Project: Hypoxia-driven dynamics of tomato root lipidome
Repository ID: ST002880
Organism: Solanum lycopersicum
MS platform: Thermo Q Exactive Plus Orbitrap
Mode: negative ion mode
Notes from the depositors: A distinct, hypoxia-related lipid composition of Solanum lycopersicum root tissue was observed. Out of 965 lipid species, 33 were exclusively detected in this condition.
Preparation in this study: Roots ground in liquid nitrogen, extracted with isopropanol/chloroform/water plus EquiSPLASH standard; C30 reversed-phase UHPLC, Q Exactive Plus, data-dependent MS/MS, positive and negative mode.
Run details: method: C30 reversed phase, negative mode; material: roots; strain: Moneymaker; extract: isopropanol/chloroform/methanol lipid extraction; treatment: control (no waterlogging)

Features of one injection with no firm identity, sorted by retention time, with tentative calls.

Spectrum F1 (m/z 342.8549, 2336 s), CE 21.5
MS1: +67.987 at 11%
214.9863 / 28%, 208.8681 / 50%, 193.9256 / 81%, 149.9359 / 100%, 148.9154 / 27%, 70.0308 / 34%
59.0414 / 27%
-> Likely inorganic or metal-containing ion. A better scan would help confirm this. (p = 0.78)

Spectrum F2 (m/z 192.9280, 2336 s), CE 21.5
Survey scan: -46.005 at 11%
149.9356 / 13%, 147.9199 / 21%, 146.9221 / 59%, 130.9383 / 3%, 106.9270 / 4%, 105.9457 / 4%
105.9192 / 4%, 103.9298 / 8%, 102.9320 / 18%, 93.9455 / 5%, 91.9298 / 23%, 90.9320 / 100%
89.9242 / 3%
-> Likely inorganic or metal-containing ion. (p = 0.80)

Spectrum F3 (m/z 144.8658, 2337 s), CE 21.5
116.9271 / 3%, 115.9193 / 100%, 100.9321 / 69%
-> Likely inorganic or metal-containing ion. (p = 0.80) The spectrum may be mixed.

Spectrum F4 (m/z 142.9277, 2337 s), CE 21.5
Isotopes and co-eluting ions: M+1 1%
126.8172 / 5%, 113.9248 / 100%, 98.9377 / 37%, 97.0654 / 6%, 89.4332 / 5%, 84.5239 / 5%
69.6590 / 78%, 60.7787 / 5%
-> Likely inorganic or metal-containing ion. A better scan would help confirm this. (p = 0.78)

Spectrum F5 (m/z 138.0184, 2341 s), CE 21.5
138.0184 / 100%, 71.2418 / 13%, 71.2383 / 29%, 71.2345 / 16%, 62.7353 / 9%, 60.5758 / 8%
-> Likely inorganic or metal-containing ion. A better scan would help confirm this. (p = 0.78)

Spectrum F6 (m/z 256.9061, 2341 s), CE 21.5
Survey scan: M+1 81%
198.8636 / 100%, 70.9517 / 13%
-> Likely inorganic or metal-containing ion. A better scan would help confirm this. (p = 0.78)

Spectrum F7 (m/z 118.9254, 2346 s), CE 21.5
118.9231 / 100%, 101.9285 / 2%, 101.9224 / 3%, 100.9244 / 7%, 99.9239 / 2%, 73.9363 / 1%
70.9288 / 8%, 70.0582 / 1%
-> Likely inorganic or metal-containing ion. (p = 0.80) The spectrum may be mixed.

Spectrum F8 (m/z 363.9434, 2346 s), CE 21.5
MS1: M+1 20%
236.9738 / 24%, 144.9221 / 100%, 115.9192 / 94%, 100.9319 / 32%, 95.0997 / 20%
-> Likely inorganic or metal-containing ion. A better scan would help confirm this. (p = 0.78)

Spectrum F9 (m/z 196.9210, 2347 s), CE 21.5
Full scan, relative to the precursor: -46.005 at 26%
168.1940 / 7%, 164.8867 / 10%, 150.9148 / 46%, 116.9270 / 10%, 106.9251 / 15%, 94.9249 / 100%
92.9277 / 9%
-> Likely inorganic or metal-containing ion. A better scan would help confirm this. (p = 0.78)

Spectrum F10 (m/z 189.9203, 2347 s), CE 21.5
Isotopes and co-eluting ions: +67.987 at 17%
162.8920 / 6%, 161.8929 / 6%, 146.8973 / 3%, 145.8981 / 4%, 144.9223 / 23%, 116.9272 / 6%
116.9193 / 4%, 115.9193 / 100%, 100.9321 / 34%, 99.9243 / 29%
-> Likely inorganic or metal-containing ion. (p = 0.80)

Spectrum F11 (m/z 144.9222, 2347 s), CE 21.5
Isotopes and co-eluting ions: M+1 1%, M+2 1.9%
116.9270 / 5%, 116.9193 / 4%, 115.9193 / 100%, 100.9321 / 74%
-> Likely inorganic or metal-containing ion. (p = 0.80)

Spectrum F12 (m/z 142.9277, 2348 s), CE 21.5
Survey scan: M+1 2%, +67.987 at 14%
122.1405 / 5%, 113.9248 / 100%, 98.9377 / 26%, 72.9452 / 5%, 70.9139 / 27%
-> Likely inorganic or metal-containing ion. A better scan would help confirm this. (p = 0.78)

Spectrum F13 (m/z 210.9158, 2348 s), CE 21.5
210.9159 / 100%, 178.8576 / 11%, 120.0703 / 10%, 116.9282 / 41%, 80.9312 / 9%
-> Likely inorganic or metal-containing ion. (p = 0.65)

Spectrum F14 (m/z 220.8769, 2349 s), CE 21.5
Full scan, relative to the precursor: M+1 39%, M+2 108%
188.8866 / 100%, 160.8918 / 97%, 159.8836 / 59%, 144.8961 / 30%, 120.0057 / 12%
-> Likely inorganic or metal-containing ion. (p = 0.80)

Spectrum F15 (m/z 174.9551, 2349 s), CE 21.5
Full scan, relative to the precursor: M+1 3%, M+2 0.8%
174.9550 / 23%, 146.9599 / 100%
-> Likely inorganic or metal-containing ion. (p = 0.80)
